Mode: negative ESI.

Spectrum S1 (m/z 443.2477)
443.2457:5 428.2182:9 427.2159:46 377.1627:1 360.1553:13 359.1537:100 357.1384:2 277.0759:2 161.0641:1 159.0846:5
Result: Ranked ion formulas (unconfirmed): C23H39O6S- 0.68. Top candidate: [M-H]- of C23H40O6S. Under C23H39O6S-: peaks explained: 427.2159 C22H35O6S-, 359.1537 C17H27O6S-, 159.0846 C8H15OS-. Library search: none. CE 27.5.

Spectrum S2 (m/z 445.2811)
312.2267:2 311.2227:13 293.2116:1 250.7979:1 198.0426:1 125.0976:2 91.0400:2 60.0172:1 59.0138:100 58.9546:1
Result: Best ion formula, uncertain: C23H41O8-. Estimated probability 0.73. CE 27.5.
Peaks: m/z 311.2227 C18H31O4- | m/z 59.0138 C2H3O2-

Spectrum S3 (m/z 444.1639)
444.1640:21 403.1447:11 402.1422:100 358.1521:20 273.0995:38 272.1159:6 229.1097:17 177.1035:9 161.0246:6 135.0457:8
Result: Ion C19H22N7O6-, likely [M-H]- of C19H23N7O6; structure open. Estimated probability 0.89. CE 27.5.
Chance of each structure for C19H23N7O6 [M-H]-: Tetrahydrofolic acid, Nc1nc2c(c(=O)[nH]1)NC(CNc1ccc(C(=O)NC(CCC(=O)O)C(=O)O)cc1)CN2: 0.47 | none of these: 0.53
Peaks: m/z 444.1640 C19H22N7O6- precursor | m/z 402.1422 C18H20N5O6- | m/z 358.1521 C17H20N5O4- | m/z 273.0995 C13H13N4O3- | m/z 272.1159 C13H14N5O2- | m/z 229.1097 C12H13N4O- | m/z 177.1035 C10H13N2O- | m/z 161.0246 C9H5O3- | m/z 135.0457 C8H7O2-

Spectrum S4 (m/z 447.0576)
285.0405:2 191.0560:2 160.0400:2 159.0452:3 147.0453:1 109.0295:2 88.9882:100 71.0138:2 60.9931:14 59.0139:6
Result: Ion C20H15O12-, likely [M-H]- of C20H16O12; structure open. Estimated probability 0.74. CE 27.5.
Peaks: m/z 88.9882 C2HO4- | m/z 60.9931 CHO3- | m/z 59.0139 C2H3O2-

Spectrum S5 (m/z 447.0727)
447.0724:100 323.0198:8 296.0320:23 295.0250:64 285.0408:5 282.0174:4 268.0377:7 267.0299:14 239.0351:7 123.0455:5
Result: [M-H]- of C24H16O9, probably Mururin A, O=c1cc2oc3cc4c(c5oc(O)cc(c2cc1O)c35)CC(O)C(c1ccc(O)c(O)c1)O4. Estimated probability 0.75. CE 27.5.
Chance of each structure for C24H16O9 [M-H]-: Mururin A, O=c1cc2oc3cc4c(c5oc(O)cc(c2cc1O)c35)CC(O)C(c1ccc(O)c(O)c1)O4: 0.75 | none of these: 0.25
Peaks: m/z 447.0724 C24H15O9- precursor | m/z 285.0408 C15H9O6- | m/z 268.0377 C15H8O5-•

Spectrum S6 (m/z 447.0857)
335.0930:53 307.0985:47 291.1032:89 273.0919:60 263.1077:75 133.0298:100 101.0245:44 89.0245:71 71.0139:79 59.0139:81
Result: Fragments with one fitting formula: 101.0245 C4H5O3-, 89.0245 C3H5O3-, 71.0139 C3H3O2-, 59.0139 C2H3O2-. Ranked ion formulas (unconfirmed): C21H20O9P- 0.21. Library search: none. CE 27.5.

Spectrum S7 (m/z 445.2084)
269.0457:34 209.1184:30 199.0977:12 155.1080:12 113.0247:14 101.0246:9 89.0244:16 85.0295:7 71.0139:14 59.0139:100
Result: Ion C21H33O10-, likely [M-H]- of C21H34O10; structure open. Estimated probability 0.81. CE 27.5.
Peaks: m/z 209.1184 C12H17O3- | m/z 199.0977 C10H15O4- | m/z 155.1080 C9H15O2- | m/z 113.0247 C5H5O3- | m/z 101.0246 C4H5O3- | m/z 89.0244 C3H5O3- | m/z 85.0295 C4H5O2- | m/z 71.0139 C3H3O2- | m/z 59.0139 C2H3O2-

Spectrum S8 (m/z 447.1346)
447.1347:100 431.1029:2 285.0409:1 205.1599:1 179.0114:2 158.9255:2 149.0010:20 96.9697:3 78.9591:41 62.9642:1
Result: Best ion formula, uncertain: C19H29O8P2-. Estimated probability 0.57. CE 27.5.
Chance of each structure for C19H30O8P2 [M-H]-: CC(C)(C)c1ccc(OP2(=O)OCC3(COP(=O)(O)OC3)CO2)c(C(C)(C)C)c1: 0.47 | none of these: 0.53
Peaks: m/z 447.1347 C19H29O8P2- precursor | m/z 431.1029 C18H25O8P2- | m/z 179.0114 C5H8O5P- | m/z 149.0010 C4H6O4P- | m/z 96.9697 H2O4P- | m/z 78.9591 O3P-

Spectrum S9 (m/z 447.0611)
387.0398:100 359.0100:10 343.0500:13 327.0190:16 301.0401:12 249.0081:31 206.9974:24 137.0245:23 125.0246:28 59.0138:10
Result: Mass differences fit C2H4O2 to 387.0398. Fragments with one fitting formula: 125.0246 C6H5O3-, 59.0138 C2H3O2-. Ranked ion formulas (unconfirmed): C18H15N4O8S- 0.13. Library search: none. CE 27.5.

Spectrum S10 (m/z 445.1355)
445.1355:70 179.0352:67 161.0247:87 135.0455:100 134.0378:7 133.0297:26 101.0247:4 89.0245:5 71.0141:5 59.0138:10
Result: [M-H]- of C19H26O12; a weak lead is O=C(C=Cc1ccc(O)c(O)c1)OCC1OC(OCC(O)C(O)CO)C(O)C(O)C1O or something close to it. Estimated probability 0.51. CE 27.5.
Chance of each structure for C19H26O12 [M-H]-: O=C(C=Cc1ccc(O)c(O)c1)OCC1OC(OCC(O)C(O)CO)C(O)C(O)C1O: 0.14 | O=C(C=Cc1ccc(O)c(O)c1)OC1C(O)C(CO)OC(OCC(O)C(O)CO)C1O (in silico): 0.03 | O=C(C=Cc1ccc(O)c(O)c1)OCC(O)C(O)COC1OC(CO)C(O)C(O)C1O (in silico): 0.03 | none of these: 0.80
Peaks: m/z 445.1355 C19H25O12- precursor | m/z 179.0352 C9H7O4- | m/z 161.0247 C9H5O3- | m/z 135.0455 C8H7O2- | m/z 133.0297 C8H5O2- | m/z 101.0247 C4H5O3- | m/z 89.0245 C3H5O3- | m/z 71.0141 C3H3O2- | m/z 59.0138 C2H3O2-

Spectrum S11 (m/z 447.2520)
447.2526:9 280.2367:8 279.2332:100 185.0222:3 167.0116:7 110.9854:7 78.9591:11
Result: [M-H]- of C22H41O7P; a weak lead is CCCCCC=CCC=CCCCCCCCC(=O)OCC(O)COP(=O)(O)OC or something close to it. Likely class: Glycerophospholipids. Estimated probability 0.55. CE 27.5.
Chance of each structure for C22H41O7P [M-H]-: CCCCCC=CCC=CCCCCCCCC(=O)OCC(O)COP(=O)(O)OC: 0.55 | CCCCCC=CCC=CCCCCCCCC(=O)OC(CO)COP(=O)(O)OC (in silico): 0.06 | none of these: 0.39
Peaks: m/z 447.2526 C22H40O7P- precursor | m/z 279.2332 C18H31O2- | m/z 167.0116 C4H8O5P- | m/z 110.9854 CH4O4P- | m/z 78.9591 O3P-

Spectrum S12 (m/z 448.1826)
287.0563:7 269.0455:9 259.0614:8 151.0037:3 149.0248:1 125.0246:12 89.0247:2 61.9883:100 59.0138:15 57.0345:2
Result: Fragments with one fitting formula: 125.0246 C6H5O3-, 59.0138 C2H3O2-. No confident formula. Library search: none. CE 27.5.

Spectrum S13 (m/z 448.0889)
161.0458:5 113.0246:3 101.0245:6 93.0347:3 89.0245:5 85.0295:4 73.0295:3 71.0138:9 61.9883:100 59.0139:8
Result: Ranked ion formulas (unconfirmed): C20H18NO11- 0.86; C21H22NO6S2- 0.12. Under C20H18NO11-: peaks explained: 161.0458 C6H9O5-, 101.0245 C4H5O3-, 89.0245 C3H5O3-, 71.0138 C3H3O2-, 59.0139 C2H3O2-. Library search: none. CE 27.5.

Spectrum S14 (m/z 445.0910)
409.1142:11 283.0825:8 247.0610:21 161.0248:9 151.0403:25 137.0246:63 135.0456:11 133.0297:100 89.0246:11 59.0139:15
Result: Mass differences fit HCl to 409.1142. Fragments with one fitting formula: 89.0246 C3H5O3-, 59.0139 C2H3O2-. Ranked ion formulas (unconfirmed): C17H21N2O10S- 0.23. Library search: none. CE 27.5.

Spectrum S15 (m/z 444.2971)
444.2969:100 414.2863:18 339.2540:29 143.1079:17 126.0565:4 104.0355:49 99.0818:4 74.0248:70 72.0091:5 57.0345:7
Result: Best ion formula, uncertain: C23H42NO7-. Estimated probability 0.51. CE 27.5.
Peaks: m/z 444.2969 C23H42NO7- precursor | m/z 414.2863 C22H40NO6- | m/z 339.2540 C20H35O4- | m/z 143.1079 C8H15O2- | m/z 126.0565 C6H8NO2- | m/z 104.0355 C3H6NO3- | m/z 99.0818 C6H11O- | m/z 74.0248 C2H4NO2- | m/z 72.0091 C2H2NO2- | m/z 57.0345 C3H5O-

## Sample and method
Source given for the study: Clematis chinensis
MS platform: Q Exactive
Dataset: Reference metabolome of Clematis chinensis, several tissues, redundant spectra removed
